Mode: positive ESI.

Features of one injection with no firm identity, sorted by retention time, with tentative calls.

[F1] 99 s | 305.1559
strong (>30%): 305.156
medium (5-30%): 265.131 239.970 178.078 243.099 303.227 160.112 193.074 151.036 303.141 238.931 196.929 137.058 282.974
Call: Composition C12H26NaO7+; not identified further. Another ion of the same compound would help confirm this.

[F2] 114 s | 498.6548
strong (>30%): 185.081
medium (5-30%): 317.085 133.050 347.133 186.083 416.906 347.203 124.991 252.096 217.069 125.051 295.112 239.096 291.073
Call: No confident formula. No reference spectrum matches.

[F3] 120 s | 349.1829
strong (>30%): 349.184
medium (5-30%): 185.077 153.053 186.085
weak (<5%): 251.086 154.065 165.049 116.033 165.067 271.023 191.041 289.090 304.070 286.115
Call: Likely heptaethylene glycol, OCCOCCOCCOCCOCCOCCOCCO or a close isomer (C14H30O8, [M+Na]+). Another ion of the same compound would help confirm this. Estimated probability 0.76.
Peak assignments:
  m/z 185.077 C7H14NaO4+
  m/z 349.184 C14H30NaO8+ (precursor)

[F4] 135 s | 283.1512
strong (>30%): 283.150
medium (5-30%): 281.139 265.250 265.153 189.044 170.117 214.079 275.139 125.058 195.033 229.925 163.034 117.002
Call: Ion formula probably C13H24NaO5+. A better scan would help confirm this.

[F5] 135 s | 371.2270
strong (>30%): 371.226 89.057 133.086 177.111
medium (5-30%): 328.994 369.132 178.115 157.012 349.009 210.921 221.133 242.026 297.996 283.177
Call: Ion formula probably C16H35O9+.

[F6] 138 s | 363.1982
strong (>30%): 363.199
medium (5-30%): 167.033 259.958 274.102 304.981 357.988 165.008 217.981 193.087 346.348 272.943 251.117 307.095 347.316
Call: Ion formula probably C22H24FN4+.

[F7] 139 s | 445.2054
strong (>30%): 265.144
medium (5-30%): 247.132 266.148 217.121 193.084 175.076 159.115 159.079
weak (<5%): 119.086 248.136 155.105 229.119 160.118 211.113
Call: Tentatively dihydrophaseic acid 4-O-glucoside, CC(C=CC1(O)C2(C)COC1(C)CC(OC1OC(CO)C(O)C(O)C1O)C2)=CC(=O)O or a related isomer (C21H32O10, [M+H]+). A better scan would help confirm this. Estimated probability 0.54.
Peak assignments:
  m/z 119.086 C9H11+
  m/z 217.121 C14H17O2+
  m/z 247.132 C15H19O3+
  m/z 265.144 C15H21O4+
Ranked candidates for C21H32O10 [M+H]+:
  dihydrophaseic acid 4-O-glucoside, CC(C=CC1(O)C2(C)COC1(C)CC(OC1OC(CO)C(O)C(O)C1O)C2)=CC(=O)O 46%
  not listed 54%

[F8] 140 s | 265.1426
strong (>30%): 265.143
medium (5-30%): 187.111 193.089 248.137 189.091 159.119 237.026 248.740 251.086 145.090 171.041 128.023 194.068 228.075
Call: Composition C15H21O4+; not identified further. A better scan would help confirm this.

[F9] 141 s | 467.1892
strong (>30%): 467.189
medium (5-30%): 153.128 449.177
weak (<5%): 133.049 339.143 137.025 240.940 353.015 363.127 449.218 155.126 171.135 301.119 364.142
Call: Ion formula probably C21H32NaO10+. A better scan would help confirm this.

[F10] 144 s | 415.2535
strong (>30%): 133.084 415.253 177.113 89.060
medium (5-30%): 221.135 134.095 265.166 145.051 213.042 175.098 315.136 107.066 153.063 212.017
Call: Composition C18H39O10+; not identified further.

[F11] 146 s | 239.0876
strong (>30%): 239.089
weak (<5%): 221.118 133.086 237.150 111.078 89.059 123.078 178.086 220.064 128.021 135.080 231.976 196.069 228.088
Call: Ion formula probably C10H16NaO5+. A better scan would help confirm this.

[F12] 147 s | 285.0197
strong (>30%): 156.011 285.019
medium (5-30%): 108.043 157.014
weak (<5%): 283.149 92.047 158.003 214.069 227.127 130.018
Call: [M+H]+ of C10H9ClN4O2S; best candidate, uncertain: Sulfachloropyridazine, Nc1ccc(S(=O)(=O)Nc2ccc(Cl)nn2)cc1. Likely class: Benzene and substituted derivatives. A better scan would help confirm this. Estimated probability 0.54.
Peak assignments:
  m/z 108.043 C4H4N4+•
  m/z 156.011 C6H6NO2S+
  m/z 285.019 C10H10ClN4O2S+ (precursor)
Ranked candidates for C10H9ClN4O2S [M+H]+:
  Sulfachloropyridazine, Nc1ccc(S(=O)(=O)Nc2ccc(Cl)nn2)cc1 54%
  Sulfaclozine, Nc1ccc(S(=O)(=O)Nc2cncc(Cl)n2)cc1 33%
  sulfachlorpyrazine, Nc1ccc(S(=O)(=O)Nc2cnc(Cl)cn2)cc1 3%
  not listed 10%

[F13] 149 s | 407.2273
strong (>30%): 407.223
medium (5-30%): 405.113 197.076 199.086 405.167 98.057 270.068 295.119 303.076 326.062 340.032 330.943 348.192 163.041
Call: Ion formula probably C17H36NaO9+. Another ion of the same compound would help confirm this.

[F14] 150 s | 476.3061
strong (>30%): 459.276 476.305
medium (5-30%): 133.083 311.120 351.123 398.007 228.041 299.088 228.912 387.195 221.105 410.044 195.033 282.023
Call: Ion formula probably C20H46NO11+. A better scan would help confirm this.

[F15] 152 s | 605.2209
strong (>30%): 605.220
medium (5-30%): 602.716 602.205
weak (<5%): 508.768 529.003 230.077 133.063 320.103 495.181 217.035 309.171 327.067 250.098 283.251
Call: Composition C28H38NaO13+; not identified further. A better scan would help confirm this.

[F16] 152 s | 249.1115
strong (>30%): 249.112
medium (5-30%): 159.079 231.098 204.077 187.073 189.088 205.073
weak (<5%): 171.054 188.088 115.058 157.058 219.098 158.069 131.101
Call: Ion formula probably C14H17O4+.

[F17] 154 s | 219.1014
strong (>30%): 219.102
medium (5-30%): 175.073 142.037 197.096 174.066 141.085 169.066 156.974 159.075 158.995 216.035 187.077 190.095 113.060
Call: Composition C13H15O3+; not identified further. A better scan would help confirm this.

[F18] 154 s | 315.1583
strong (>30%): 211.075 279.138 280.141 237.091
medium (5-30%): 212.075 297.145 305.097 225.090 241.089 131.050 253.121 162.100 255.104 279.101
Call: Ion formula probably C19H23O4+. A better scan would help confirm this. Estimated probability 0.89.
Peak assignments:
  m/z 211.075 C14H11O2+
  m/z 225.090 C15H13O2+ (loss of C4H10O2)
  m/z 237.091 C16H13O2+ (loss of C3H10O2)
  m/z 253.121 C17H17O2+ (loss of C2H6O2)
  m/z 279.138 C19H19O2+ (loss of 2 H2O)

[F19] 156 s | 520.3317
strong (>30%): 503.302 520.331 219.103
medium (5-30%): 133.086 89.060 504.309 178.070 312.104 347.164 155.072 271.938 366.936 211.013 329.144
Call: Composition C22H50NO12+; not identified further. A better scan would help confirm this.

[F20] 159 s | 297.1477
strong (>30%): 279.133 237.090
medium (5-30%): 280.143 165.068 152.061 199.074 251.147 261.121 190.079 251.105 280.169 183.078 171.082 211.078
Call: Composition C19H21O3+; not identified further. A better scan would help confirm this.

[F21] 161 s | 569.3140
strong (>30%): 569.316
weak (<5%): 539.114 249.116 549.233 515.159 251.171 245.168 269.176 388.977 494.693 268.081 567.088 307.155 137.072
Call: Ion formula probably C24H50NaO13+. Another ion of the same compound would help confirm this.

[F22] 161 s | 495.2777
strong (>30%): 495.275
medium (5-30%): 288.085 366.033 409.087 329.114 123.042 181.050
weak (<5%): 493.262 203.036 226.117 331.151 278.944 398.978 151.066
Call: Ion formula probably C21H44NaO11+. Another ion of the same compound would help confirm this.

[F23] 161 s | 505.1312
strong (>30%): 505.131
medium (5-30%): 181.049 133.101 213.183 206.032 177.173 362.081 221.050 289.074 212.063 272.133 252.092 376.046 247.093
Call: Ion formula probably C22H26NaO12+. A better scan would help confirm this.

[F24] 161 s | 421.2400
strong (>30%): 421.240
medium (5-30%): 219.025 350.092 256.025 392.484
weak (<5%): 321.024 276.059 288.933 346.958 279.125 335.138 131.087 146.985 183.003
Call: Ion formula probably C18H38NaO9+. Another ion of the same compound would help confirm this.

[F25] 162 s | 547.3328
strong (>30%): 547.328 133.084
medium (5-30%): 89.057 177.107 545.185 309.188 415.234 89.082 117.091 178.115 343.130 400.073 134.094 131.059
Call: Fragments with one fitting formula: 131.059 C8H7N2+, 117.091 C6H13O2+. No confident formula. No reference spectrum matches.

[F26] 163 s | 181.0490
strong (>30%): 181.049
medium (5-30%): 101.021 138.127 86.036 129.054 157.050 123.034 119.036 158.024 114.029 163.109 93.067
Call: Ion formula probably C9H9O4+. A better scan would help confirm this.

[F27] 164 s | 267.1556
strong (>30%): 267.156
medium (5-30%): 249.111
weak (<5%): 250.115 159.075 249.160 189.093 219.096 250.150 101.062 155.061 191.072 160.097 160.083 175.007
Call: Ion formula probably C13H24NaO4+. A better scan would help confirm this.

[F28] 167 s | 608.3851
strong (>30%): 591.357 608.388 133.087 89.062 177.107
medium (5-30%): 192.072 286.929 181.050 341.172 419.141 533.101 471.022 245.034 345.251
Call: Composition C26H58NO14+; not identified further. A better scan would help confirm this.

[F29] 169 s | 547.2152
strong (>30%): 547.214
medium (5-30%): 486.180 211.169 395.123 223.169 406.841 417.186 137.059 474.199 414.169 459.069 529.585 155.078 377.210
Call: Ion formula probably C26H36NaO11+. A better scan would help confirm this.
